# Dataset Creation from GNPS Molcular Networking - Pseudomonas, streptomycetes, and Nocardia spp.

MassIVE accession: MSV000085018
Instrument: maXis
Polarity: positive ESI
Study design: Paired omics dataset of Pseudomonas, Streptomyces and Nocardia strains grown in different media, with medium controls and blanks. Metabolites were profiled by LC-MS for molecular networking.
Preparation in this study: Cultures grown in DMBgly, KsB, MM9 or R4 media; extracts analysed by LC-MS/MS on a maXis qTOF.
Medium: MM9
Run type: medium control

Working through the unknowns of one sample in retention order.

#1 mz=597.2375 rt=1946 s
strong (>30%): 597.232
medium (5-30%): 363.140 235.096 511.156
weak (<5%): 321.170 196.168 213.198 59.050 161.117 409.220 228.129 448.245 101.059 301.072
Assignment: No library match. No formula scored well. Fragments with one fitting formula: 161.117 C8H17O3+, 59.050 C3H7O+.

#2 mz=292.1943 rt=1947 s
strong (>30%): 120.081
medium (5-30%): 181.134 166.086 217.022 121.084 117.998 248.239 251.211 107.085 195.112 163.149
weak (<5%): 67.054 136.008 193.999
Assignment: Tentatively Phe-C8:0, CCCCCCCC(=O)NC(Cc1ccccc1)C(=O)O or a related isomer (C17H25NO3, [M+H]+).
Candidates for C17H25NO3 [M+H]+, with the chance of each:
- Phe-C8:0, CCCCCCCC(=O)NC(Cc1ccccc1)C(=O)O (0.32)
- something else (0.68)
Peak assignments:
- 166.086 C9H12NO2+
- 163.149 C12H19+
- 120.081 C8H10N+
- 107.085 C8H11+
- 67.054 C5H7+

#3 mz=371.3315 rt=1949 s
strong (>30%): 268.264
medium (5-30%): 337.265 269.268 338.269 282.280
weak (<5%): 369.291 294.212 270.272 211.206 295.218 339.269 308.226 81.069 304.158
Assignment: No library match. Candidate ion formulas, none certain: C21H43N2O3+, score 0.23.

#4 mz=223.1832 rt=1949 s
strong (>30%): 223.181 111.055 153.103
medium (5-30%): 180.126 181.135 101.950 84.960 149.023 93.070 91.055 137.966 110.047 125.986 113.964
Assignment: Tentative composition C13H23N2O+.
Peak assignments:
- 223.181 precursor
- 180.126 C10H16N2O+•
- 153.103 C8H13N2O+ loss of C5H10
- 111.055 C5H7N2O+
- 110.047 C5H6N2O+•
- 93.070 C7H9+
- 91.055 C7H7+

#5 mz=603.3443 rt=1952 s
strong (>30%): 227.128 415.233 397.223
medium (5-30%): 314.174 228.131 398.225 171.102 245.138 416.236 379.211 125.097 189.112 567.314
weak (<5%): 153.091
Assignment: Tentative composition C30H51O12+.
Peak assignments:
- 415.233 C21H35O8+
- 397.223 C21H33O7+
- 379.211 C21H31O6+
- 314.174 C16H26O6+•
- 245.138 C12H21O5+
- 227.128 C12H19O4+
- 189.112 C9H17O4+
- 171.102 C9H15O3+
- 153.091 C9H13O2+
- 125.097 C8H13O+

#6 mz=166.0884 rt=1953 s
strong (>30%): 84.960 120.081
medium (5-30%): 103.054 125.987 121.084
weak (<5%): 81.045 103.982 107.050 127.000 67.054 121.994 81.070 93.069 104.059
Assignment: Likely formula C9H11NO2 ([M+H]+, ion C9H12NO2+). Some main peaks are unassigned, so the spectrum may be mixed.

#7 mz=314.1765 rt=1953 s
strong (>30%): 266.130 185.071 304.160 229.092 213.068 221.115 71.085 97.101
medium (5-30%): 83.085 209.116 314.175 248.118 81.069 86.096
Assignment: Tentative composition C17H25NNaO3+. The call may need more than this one scan.

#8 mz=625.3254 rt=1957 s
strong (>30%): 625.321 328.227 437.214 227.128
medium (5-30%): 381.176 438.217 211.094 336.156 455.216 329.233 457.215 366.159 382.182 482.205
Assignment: Composition C30H50NaO12+; not identified further. A better scan would help confirm this.
Peak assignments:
- 625.321 precursor
- 437.214 C21H34NaO8+
- 381.176 C16H29O10+
- 227.128 C12H19O4+
- 211.094 C9H16NaO4+

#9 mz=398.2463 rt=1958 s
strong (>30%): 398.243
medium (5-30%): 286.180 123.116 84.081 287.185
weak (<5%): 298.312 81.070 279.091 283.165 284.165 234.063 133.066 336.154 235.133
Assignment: Tentatively CC(C)(C)C(=O)Nc1cc(NC(=O)C(C)(C)C)cc(NC(=O)C(C)(C)C)c1 (C21H33N3O3, [M+Na]+). This ion alone may not settle the call.
Peak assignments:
- 398.243 precursor
- 286.180 C18H24NO2+
- 284.165 C18H22NO2+
- 235.133 C14H19O3+
- 84.081 C5H10N+
- 81.070 C6H9+

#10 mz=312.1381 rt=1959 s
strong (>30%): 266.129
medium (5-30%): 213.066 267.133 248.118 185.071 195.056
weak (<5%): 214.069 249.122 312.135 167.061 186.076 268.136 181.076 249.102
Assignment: Tentatively CC(C)C(NC(=O)c1cc2c(cn1)[nH]c1ccccc12)C(=O)O (C17H17N3O3, [M+H]+).
Candidates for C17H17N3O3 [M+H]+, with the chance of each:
- CC(C)C(NC(=O)c1cc2c(cn1)[nH]c1ccccc12)C(=O)O (0.55)
- CC(C)C(NC(=O)c1nccc2c1[nH]c1ccccc12)C(=O)O (in silico) (0.05)
- something else (0.40)
Peak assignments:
- 312.135 precursor
- 266.129 C16H16N3O+ loss of CH2O2
- 248.118 C16H14N3+ loss of CH2O2 + H2O
- 213.066 C12H9N2O2+ loss of C5H9NO
- 195.056 C12H7N2O+
- 185.071 C11H9N2O+

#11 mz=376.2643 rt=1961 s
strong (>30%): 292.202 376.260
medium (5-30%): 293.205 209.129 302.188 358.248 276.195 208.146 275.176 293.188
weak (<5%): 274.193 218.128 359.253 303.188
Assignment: Tentatively CC(C)(C)C(=O)Nc1cc(NC(=O)C(C)(C)C)cc(NC(=O)C(C)(C)C)c1 (C21H33N3O3, [M+H]+).
Candidates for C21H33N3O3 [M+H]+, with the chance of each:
- CC(C)(C)C(=O)Nc1cc(NC(=O)C(C)(C)C)cc(NC(=O)C(C)(C)C)c1 (0.65)
- CC(C)CC(=O)Nc1cc(NC(=O)C(C)(C)C)cc(NC(=O)C(C)(C)C)c1 (0.04)
- something else (0.31)
Peak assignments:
- 376.260 precursor
- 358.248 C21H32N3O2+ loss of H2O
- 292.202 C16H26N3O2+ loss of C5H8O
- 276.195 C17H26NO2+
- 275.176 C16H23N2O2+
- 209.129 C11H17N2O2+

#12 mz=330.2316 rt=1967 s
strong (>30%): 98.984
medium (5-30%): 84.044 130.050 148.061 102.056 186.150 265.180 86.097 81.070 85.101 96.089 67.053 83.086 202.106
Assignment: Composition C17H32NO5+; not identified further. A better scan would help confirm this. Some main peaks are unassigned, so the spectrum may be mixed.

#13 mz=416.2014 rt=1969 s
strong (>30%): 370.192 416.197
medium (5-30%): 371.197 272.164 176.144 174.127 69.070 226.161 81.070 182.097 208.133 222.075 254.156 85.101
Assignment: Tentative composition C25H26N3O3+.
Peak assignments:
- 416.197 precursor
- 370.192 C24H24N3O+ loss of CH2O2
- 272.164 C17H22NO2+
- 208.133 C12H18NO2+
- 182.097 C13H12N+
- 176.144 C12H18N+
- 85.101 C6H13+
- 81.070 C6H9+
- 69.070 C5H9+

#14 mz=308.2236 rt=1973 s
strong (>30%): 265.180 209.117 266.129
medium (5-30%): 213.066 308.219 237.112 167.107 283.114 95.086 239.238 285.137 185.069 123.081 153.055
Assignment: Composition C16H31NNaO3+; not identified further. This ion alone may not settle the call. Some main peaks are unassigned, so the spectrum may be mixed.

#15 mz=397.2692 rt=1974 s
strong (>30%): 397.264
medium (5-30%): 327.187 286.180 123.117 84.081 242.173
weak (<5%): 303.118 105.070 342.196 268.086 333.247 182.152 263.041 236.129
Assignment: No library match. No formula scored well. Fragments with one fitting formula: 123.117 C9H15+, 105.070 C8H9+, 84.081 C5H10N+. Commonly read as 84.081 (lysine or pipecolate immonium), though other structures fit.

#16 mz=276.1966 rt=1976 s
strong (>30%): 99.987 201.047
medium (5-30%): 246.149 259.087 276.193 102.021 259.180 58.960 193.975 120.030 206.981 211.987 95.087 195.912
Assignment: Composition C15H27NNaO2+; not identified further. This ion alone may not settle the call. Some main peaks are unassigned, so the spectrum may be mixed.

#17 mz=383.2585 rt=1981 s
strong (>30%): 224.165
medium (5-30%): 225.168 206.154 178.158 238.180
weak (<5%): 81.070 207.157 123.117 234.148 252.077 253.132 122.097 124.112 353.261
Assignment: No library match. Candidate ion formulas, none certain: C20H35N2O5+, score 0.14.

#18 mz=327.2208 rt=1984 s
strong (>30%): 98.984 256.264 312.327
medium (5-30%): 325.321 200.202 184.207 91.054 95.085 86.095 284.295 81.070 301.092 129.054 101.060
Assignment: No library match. No formula scored well. Fragments with one fitting formula: 101.060 C5H9O2+, 95.085 C7H11+, 91.054 C7H7+, 81.070 C6H9+. Commonly read as 91.054 (benzyl or tropylium), though other structures fit.

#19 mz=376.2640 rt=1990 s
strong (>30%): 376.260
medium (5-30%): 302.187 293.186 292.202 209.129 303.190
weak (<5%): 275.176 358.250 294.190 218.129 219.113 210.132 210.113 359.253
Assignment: Likely CC(C)(C)C(=O)Nc1cc(NC(=O)C(C)(C)C)cc(NC(=O)C(C)(C)C)c1 (C21H33N3O3, [M+H]+).
Candidates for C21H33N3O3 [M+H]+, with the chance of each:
- CC(C)(C)C(=O)Nc1cc(NC(=O)C(C)(C)C)cc(NC(=O)C(C)(C)C)c1 (0.75)
- something else (0.25)
Peak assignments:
- 376.260 precursor
- 358.250 C21H32N3O2+ loss of H2O
- 302.187 C17H24N3O2+ loss of C4H10O
- 293.186 C16H25N2O3+ loss of C5H9N
- 292.202 C16H26N3O2+ (*Nc1cc(NC(=O)C(C)(C)C)cc(NC(=O)C(C)(C)C)c1)
- 275.176 C16H23N2O2+ (*c1cc(NC(=O)C(C)(C)C)cc(NC(=O)C(C)(C)C)c1)
- 219.113 C12H15N2O2+
- 218.129 C12H16N3O+
- 209.129 C11H17N2O2+

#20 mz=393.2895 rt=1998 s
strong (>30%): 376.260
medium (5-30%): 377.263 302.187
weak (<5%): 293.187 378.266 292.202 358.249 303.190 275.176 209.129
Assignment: Tentatively CC(C)(C)C(=O)Nc1cc(NC(=O)C(C)(C)C)cc(NC(=O)C(C)(C)C)c1 (C21H33N3O3, [M+NH4]+).
Candidates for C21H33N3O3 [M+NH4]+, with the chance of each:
- CC(C)(C)C(=O)Nc1cc(NC(=O)C(C)(C)C)cc(NC(=O)C(C)(C)C)c1 (0.67)
- N-[3,5-bis(2-methylbutanoylamino)phenyl]-2-methylbutanamide, CCC(C)C(=O)Nc1cc(NC(=O)C(C)CC)cc(NC(=O)C(C)CC)c1 (0.05)
- something else (0.28)
Peak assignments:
- 376.260 C21H34N3O3+ loss of NH3
- 302.187 C19H26O3+•
- 293.187 C16H25N2O3+

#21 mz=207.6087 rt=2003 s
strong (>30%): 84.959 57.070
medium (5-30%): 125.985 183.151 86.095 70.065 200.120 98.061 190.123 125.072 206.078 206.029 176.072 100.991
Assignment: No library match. No formula scored well.

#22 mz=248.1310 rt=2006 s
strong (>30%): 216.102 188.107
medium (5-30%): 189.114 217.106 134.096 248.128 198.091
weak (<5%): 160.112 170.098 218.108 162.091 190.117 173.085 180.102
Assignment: Likely formula C14H17NO3 ([M+H]+, ion C14H18NO3+).
Peak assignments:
- 248.128 precursor
- 216.102 C13H14NO2+ loss of CH4O
- 198.091 C13H12NO+ loss of CH6O2
- 189.114 C12H15NO+•
- 188.107 C12H14NO+ loss of C2H4O2
- 134.096 C9H12N+

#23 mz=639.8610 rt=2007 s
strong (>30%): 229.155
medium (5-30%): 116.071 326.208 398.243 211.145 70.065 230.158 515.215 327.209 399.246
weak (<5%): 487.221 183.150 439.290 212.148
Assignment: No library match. No formula scored well. Fragments with one fitting formula: 116.071 C5H10NO2+, 70.065 C4H8N+.

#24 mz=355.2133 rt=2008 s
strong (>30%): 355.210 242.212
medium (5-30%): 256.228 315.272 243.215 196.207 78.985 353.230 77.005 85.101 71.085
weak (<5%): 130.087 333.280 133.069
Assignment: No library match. No formula scored well. Fragments with one fitting formula: 130.087 C6H12NO2+, 85.101 C6H13+.

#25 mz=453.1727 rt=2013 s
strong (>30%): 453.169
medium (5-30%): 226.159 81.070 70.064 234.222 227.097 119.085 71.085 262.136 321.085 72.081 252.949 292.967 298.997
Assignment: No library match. No formula scored well. Fragments with one fitting formula: 81.070 C6H9+, 72.081 C4H10N+, 71.085 C5H11+.

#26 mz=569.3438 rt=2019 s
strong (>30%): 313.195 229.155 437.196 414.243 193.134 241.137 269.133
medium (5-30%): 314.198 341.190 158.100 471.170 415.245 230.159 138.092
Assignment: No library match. No formula scored well. Fragments with one fitting formula: 138.092 C8H12NO+.

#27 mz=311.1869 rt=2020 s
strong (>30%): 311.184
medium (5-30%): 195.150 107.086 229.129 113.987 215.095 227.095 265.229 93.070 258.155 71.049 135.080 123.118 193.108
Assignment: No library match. No formula scored well. Fragments with one fitting formula: 107.086 C8H11+, 93.070 C7H9+, 71.049 C4H7O+.

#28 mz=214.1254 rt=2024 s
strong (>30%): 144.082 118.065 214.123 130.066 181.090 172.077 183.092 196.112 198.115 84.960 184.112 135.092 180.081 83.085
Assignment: Tentative composition C14H16NO+.
Peak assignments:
- 214.123 precursor
- 196.112 C14H14N+ loss of H2O
- 184.112 C13H14N+ loss of CH2O
- 181.090 C13H11N+•
- 180.081 C13H10N+ loss of CH6O
- 172.077 C11H10NO+ loss of C3H6
- 144.082 C10H10N+ loss of C4H6O
- 130.066 C9H8N+ loss of C5H8O
- 118.065 C8H8N+ loss of C6H8O
- 83.085 C6H11+

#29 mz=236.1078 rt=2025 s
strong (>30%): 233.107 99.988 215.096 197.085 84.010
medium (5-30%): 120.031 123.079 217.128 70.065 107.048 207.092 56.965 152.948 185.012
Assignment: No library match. No formula scored well. Fragments with one fitting formula: 70.065 C4H8N+.
